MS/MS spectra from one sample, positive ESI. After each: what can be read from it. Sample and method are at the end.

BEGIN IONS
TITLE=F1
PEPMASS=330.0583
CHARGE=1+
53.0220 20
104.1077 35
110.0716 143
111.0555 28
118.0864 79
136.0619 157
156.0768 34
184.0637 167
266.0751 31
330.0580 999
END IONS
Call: Ion formula C11H17KNO8+; adduct and structure open. Another ion of the same compound would help confirm this. Observed at 17 s.

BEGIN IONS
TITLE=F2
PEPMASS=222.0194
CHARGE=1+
64.9397 33
86.0969 115 C5H12N+
104.1074 63
105.1109 61
105.9512 30
157.8619 27
162.9460 159 C2H4KO4S+
222.0194 999 precursor
END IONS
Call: Best ion formula, uncertain: C5H13KNO4S+. The call may need more than this one scan. Confidence 0.67. Observed at 15 s.
Structure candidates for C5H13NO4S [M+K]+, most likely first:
- choline sulfate, C[N+](C)(C)CCOS(=O)(=O)[O-], p=0.46
- other, p=0.54

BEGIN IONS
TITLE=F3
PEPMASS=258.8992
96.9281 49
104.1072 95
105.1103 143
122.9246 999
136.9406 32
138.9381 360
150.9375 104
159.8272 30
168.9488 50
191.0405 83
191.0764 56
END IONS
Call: Likely inorganic or metal-containing ion. Confidence 0.80. Observed at 14 s.

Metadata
Instrument: Orbitrap
Run details: run type: pooled QC
Repository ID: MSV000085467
